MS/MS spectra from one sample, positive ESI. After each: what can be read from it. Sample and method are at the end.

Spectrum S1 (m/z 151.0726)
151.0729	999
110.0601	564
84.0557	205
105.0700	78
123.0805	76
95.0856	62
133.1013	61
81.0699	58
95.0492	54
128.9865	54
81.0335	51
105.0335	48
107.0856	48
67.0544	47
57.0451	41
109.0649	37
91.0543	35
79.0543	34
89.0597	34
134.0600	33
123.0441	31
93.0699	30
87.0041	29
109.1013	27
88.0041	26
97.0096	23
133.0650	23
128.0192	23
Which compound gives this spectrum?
Small ions: 110.0601 C6H8NO+, 109.0649 C7H9O+, 95.0856 C7H11+, 95.0492 C6H7O+, 89.0597 C4H9O2+, 84.0557 C3H6N3+, 81.0699 C6H9+, 81.0335 C5H5O+, 79.0543 C6H7+, 67.0544 C5H7+, 57.0451 C2H5N2+. Formula: undetermined. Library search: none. Retention time: 31 s.

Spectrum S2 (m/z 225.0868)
166.0499	999	C8H8NO3+
225.0879	643	C10H13N2O4+ precursor
184.0969	372
135.0441	293	C8H7O2+
122.0601	147	C7H8NO+
208.0961	107
133.0648	91	C9H9O+
161.0962	73
139.0756	63	C8H11O2+
81.0699	59	C6H9+
154.0499	57	C7H8NO3+
93.0700	57	C7H9+
95.0856	53	C7H11+
167.0702	52	C9H11O3+
167.0534	50
183.0791	47
69.0700	45	C5H9+
189.0910	45
171.0804	43
183.0624	43
189.1637	43
109.1013	42	C8H13+
209.0790	41
Best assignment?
Tentative composition C10H13N2O4+. Confidence 0.59. Retention time: 31 s.

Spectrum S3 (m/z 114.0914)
114.0914	999	C6H12NO+ precursor
69.0700	101	C5H9+
72.9372	95
69.0336	85	C4H5O+
68.0496	84	C4H6N+
90.9477	62
79.0543	48	C6H7+
96.0808	46	C6H10N+
97.0648	32	C6H9O+
87.0441	25
108.9583	20
72.0809	20	C4H10N+
70.0289	19	C3H4NO+
67.0544	19	C5H7+
83.0128	18
97.0284	16
98.0601	16	C5H8NO+
86.0600	15	C4H8NO+
82.0288	15
55.0182	14	C3H3O+
71.0492	13	C4H7O+
59.0494	12	C3H7O+
55.0545	12	C4H7+
95.0492	12
70.0653	11	C4H8N+
73.0649	10	C4H9O+
96.0080	10
96.0443	10
70.0370	9
72.0445	7	C3H6NO+
57.0338	7	C3H5O+
85.0650	6	C5H9O+
86.0965	6	C5H12N+
71.0857	6	C5H11+
95.0857	5
Which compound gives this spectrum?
Tentatively Caprolactam, OC1=NCCCCC1 (C6H11NO, [M+H]+). Confidence 0.50. Retention time: 31 s.
Structure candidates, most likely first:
  Caprolactam, OC1=NCCCCC1 as [M+H]+ (0.50)
  Aminocaproic acid, NCCCCCC(=O)O as [M+H-H2O]+ (0.04)
  none of these (0.46)

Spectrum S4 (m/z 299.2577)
86.0601	999
95.0856	738	C7H11+
81.0700	686	C6H9+
69.0700	555	C5H9+
97.1012	554	C7H13+
83.0856	505	C6H11+
71.0856	496	C5H11+
109.1014	487	C8H13+
57.0702	454	C4H9+
168.1020	394
62.0603	330
245.2265	316	C18H29+
259.0598	307
263.2364	269	C18H31O+
111.1170	261	C8H15+
123.1168	260	C9H15+
67.0543	251	C5H7+
55.0545	245	C4H7+
107.0857	239	C8H11+
299.2587	232	C18H35O3+ precursor
133.1015	197	C10H13+
282.0776	196
98.0601	187
147.1166	177	C11H15+
280.2366	172
185.1291	170
155.1433	161	C10H19O+
272.0807	155
93.0699	154	C7H9+
99.0805	153	C6H11O+
121.1012	152	C9H13+
276.0758	146
135.1169	140	C10H15+
137.1321	134	C10H17+
119.0857	132	C9H11+
141.1272	127	C9H17O+
Which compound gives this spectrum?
The ion is C18H35O3+. Confidence 1.00. Retention time: 32 s.

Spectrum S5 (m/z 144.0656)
122.0193	999
99.0442	837	C5H7O2+
98.0601	681	C5H8NO+
62.0603	661	C2H8NO+
70.0653	610	C4H8N+
126.0550	381	C6H8NO2+
127.0391	289	C6H7O3+
144.0657	280	C6H10NO3+ precursor
71.0492	251	C4H7O+
85.0285	244	C4H5O2+
55.0546	230	C4H7+
83.0856	183
117.0699	168
121.9663	145
84.0809	145
84.0445	140	C4H6NO+
84.9597	138
126.0914	110
97.0649	88
98.0965	83
81.0700	83
81.0336	82	C5H5O+
102.0913	81
83.0492	77	C5H7O+
125.0598	60
120.0237	59
85.0649	54	C5H9O+
97.1012	52
100.1121	52
97.0077	51
69.0337	51	C4H5O+
102.0550	49	C4H8NO2+
86.0600	46	C4H8NO+
60.0448	45	C2H6NO+
57.0701	44	C4H9+
125.0236	44
What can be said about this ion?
The ion is C6H10NO3+. Confidence 0.99. Retention time: 32 s.

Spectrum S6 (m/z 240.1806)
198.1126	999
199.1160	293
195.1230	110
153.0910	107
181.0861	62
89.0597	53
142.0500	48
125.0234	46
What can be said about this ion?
Tentative composition C10H26NO5+. A better scan would help confirm this. Some main peaks are unassigned, so the spectrum may be mixed. Retention time: 33 s.

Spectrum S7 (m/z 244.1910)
244.1908	999	C13H26NO3+ precursor
144.1020	467	C7H14NO2+
151.0728	385
104.0707	158	C4H10NO2+
87.0441	156	C4H7O2+
165.0886	130
100.0757	116	C5H10NO+
102.0914	110	C5H12NO+
193.1387	104
85.0648	96	C5H9O+
123.1169	92	C9H15+
154.0863	91
195.0991	86
143.0944	84
57.0702	83	C4H9+
81.0699	81	C6H9+
208.0965	67
70.0652	56	C4H8N+
226.1069	53
95.0855	49	C7H11+
117.9586	45
185.1290	42
153.0546	42
161.1324	42	C12H17+
213.1096	41
172.0056	40
133.1012	40	C10H13+
121.1012	38	C9H13+
126.0549	38	C6H8NO2+
147.1168	38	C11H15+
202.1077	37
67.0544	36	C5H7+
117.0547	33	C5H9O3+
83.0856	32	C6H11+
112.0758	32	C6H10NO+
107.0855	31	C8H11+
What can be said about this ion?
Likely formula C13H25NO3 ([M+H]+, ion C13H26NO3+). Confidence 0.84. Retention time: 33 s.
Structure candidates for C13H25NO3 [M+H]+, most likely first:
  CC(=O)OCCN1C(C)(C)CC(O)CC1(C)C (in silico) (0.09)
  CC1(C)CC(O)CC(C)(C)N1CCCC(=O)O (0.03)
  none of these (0.88)

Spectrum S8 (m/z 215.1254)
139.0727	999
215.1254	491	C7H15N6O2+ precursor
151.0728	246
172.0968	225
116.1070	117
153.0884	71
169.0493	71
76.0758	64	C3H10NO+
173.1004	47
197.0925	45
Annotation?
Tentatively 2-N,4-N-bis(methoxymethyl)-1,3,5-triazine-2,4,6-triamine, COCNc1nc(N)nc(NCOC)n1 (C7H14N6O2, [M+H]+). Class: Triazines. Confidence 0.66. Retention time: 34 s.
Structure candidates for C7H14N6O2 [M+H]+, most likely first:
  2-N,4-N-bis(methoxymethyl)-1,3,5-triazine-2,4,6-triamine, COCNc1nc(N)nc(NCOC)n1 (0.66)
  2-N,2-N-bis(methoxymethyl)-1,3,5-triazine-2,4,6-triamine, COCN(COC)c1nc(N)nc(N)n1 (0.10)
  none of these (0.24)

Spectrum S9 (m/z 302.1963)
302.1962	999	C15H28NO5+ precursor
102.0915	513	C5H12NO+
202.1076	381	C9H16NO4+
261.0759	334
123.1169	157	C9H15+
162.0763	125	C6H12NO4+
145.0496	56	C6H9O4+
279.1186	54
62.0604	46	C2H8NO+
81.0701	40	C6H9+
205.0866	37
256.1034	32
177.0915	30
85.0646	30	C5H9O+
84.0808	28	C5H10N+
116.0707	26	C5H10NO2+
191.0702	24
58.0654	24	C3H8N+
237.9085	23
262.0789	22
128.1070	21	C7H14NO+
Best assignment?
Tentatively CC1(C)CC(O)CC(C)(C)N1CCOC(=O)CCC(=O)O or a related isomer (C15H27NO5, [M+H]+). Confidence 0.50. Retention time: 35 s.
Structure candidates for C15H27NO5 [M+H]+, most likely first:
  CC1(C)CC(O)CC(C)(C)N1CCOC(=O)CCC(=O)O (0.29)
  CC1(C)CC(OC(=O)CCC(=O)O)CC(C)(C)N1CCO (0.03)
  none of these (0.68)

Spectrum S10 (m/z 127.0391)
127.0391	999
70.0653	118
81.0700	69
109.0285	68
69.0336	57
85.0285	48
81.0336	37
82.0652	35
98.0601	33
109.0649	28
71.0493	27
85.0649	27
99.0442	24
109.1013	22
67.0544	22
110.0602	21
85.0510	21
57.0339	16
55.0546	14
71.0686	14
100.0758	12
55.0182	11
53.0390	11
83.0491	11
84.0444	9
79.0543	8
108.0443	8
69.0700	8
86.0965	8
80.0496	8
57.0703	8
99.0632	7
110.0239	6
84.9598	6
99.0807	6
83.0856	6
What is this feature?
Neutral losses: H2O to 109.0285, CO to 99.0442, C2H2O to 85.0285, CH2O2 to 81.0336. Small ions: 109.0285 C6H5O2+, 99.0442 C5H7O2+, 85.0285 C4H5O2+, 83.0491 C5H7O+, 81.0336 C5H5O+, 79.0543 C6H7+, 71.0493 C4H7O+, 69.0336 C4H5O+, 67.0544 C5H7+, 57.0339 C3H5O+, 55.0546 C4H7+, 55.0182 C3H3O+, 53.0390 C4H5+. Formula: undetermined. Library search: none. Retention time: 36 s.

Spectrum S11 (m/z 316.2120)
316.2117	999	C16H30NO5+ precursor
216.1232	695	C10H18NO4+
102.0915	232	C5H12NO+
176.0919	178	C7H14NO4+
159.0653	137	C7H11O4+
123.1169	95	C9H15+
252.1229	51
85.0648	46	C5H9O+
115.0390	41	C5H7O3+
84.0808	38	C5H10N+
217.1266	37
Annotation?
Tentatively COC(=O)CCC(=O)OCCN1C(C)(C)CC(O)CC1(C)C (C16H29NO5, [M+H]+). Confidence 0.64. Retention time: 37 s.
Structure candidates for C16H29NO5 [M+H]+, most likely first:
  COC(=O)CCC(=O)OCCN1C(C)(C)CC(O)CC1(C)C (0.64)
  C=C(CC(=O)OC)OOCCN1C(C)(C)CC(O)CC1(C)C (0.06)
  COC(=O)CCC(=O)OCCN1C(C)(C)CCC(O)C1(C)C (0.03)
  none of these (0.27)

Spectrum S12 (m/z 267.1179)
205.0810	999	C6H10N6NaO+
136.0620	346	C5H6N5+
127.0754	114
69.0337	105	C4H5O+
237.1070	93	C7H14N6NaO2+
95.0856	90
128.0787	77	C3H11N3NaO+
245.0481	75
81.0700	66
69.0700	61
244.8860	61
67.0544	50
109.1012	45
83.0856	45
71.0856	44
57.0703	42	C4H9+
107.0858	40
What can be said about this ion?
Likely formula C8H16N6O3 ([M+Na]+, ion C8H16N6NaO3+). A better scan would help confirm this. Confidence 0.73. Retention time: 37 s.
Structure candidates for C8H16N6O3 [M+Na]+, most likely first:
  COCN(COC)c1nc(N)nc(NCO)n1 (0.34)
  COCNc1nc(NCO)nc(NCOC)n1 (0.07)
  COCNc1nc(N)nc(N(CO)COC)n1 (0.04)
  none of these (0.55)

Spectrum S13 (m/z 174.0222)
156.0114	999	C6H6NO2S+
174.0221	774	C6H8NO3S+ precursor
109.1013	311
67.0544	228	C5H7+
110.1045	54
150.0143	54
157.0150	54
Identity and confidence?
Tentative composition C6H8NO3S+. Confidence 0.64. Retention time: 38 s.
Structure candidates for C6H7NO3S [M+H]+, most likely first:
  2-(1-hydroxyethyl)-1,3-thiazole-4-carboxylic acid, CC(O)c1nc(C(=O)O)cs1 (0.14)
  none of these (0.86)

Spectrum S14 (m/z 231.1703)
86.0965	999	C5H12N+
151.0729	312
231.1740	130
203.0697	107
85.0285	106	C4H5O2+
111.0442	104	C6H7O2+
203.0876	89
175.0755	81
185.0924	80
208.9586	78
213.0910	75
186.1130	75	C9H16NO3+
130.0861	73	C6H12NO2+
69.0700	71	C5H9+
102.0551	71	C4H8NO2+
72.0810	70	C4H10N+
57.0702	60	C4H9+
81.0700	55	C6H9+
93.0700	55	C7H9+
214.0542	55
133.1013	52	C10H13+
99.0440	52	C5H7O2+
86.0600	51	C4H8NO+
153.0545	50
107.0858	50	C8H11+
87.0999	48
83.0493	48	C5H7O+
191.0703	46
97.0649	46	C6H9O+
185.1328	45
67.0544	44	C5H7+
95.0854	44	C7H11+
213.1110	43
171.1163	43
213.1275	41
181.0833	41
Annotation?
Likely formula C11H22N2O3 ([M+H]+, ion C11H23N2O3+). Class: Carboxylic acids and derivatives. Confidence 0.87. Retention time: 39 s.

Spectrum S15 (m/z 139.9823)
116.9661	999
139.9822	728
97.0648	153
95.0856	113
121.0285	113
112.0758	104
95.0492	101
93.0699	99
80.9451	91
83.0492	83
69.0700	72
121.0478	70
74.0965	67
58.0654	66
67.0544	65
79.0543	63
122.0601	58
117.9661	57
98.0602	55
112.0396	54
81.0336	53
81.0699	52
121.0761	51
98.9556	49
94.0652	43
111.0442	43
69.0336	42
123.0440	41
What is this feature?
Formula: undetermined. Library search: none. Retention time: 41 s.

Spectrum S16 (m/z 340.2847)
340.2847	999	C20H38NO3+ precursor
228.0193	706
300.0036	629
298.2739	490	C18H36NO2+
318.0150	378
60.0447	350	C2H6NO+
211.9877	286
69.0700	284	C5H9+
280.2633	269	C18H34NO+
95.0856	267	C7H11+
81.0699	264	C6H9+
83.0856	251	C6H11+
97.1013	230	C7H13+
57.0702	207	C4H9+
277.2169	205	C18H29O2+
109.1013	200	C8H13+
229.9984	162
55.0545	146	C4H7+
277.0543	144
241.9985	135
248.0084	123
276.0562	120
233.9939	120
71.0855	118	C5H11+
93.0699	118	C7H9+
67.0544	112	C5H7+
216.9914	107
128.9508	103
121.1012	99	C9H13+
202.0032	96
127.0502	59
107.0858	59	C8H11+
263.2372	59	C18H31O+
260.0085	58
99.0555	57
322.2734	56	C20H36NO2+
Best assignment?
The ion is C20H38NO3+. Confidence 0.96. Retention time: 41 s.

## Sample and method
Species: Alternaria
MS platform: Q Exactive
Study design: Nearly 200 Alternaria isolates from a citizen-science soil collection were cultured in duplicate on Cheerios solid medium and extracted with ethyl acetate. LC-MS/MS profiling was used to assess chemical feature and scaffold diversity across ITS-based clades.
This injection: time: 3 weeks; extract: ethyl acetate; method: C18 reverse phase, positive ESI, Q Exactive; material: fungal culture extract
Title: Chemical and Genetic Fungal Diversity
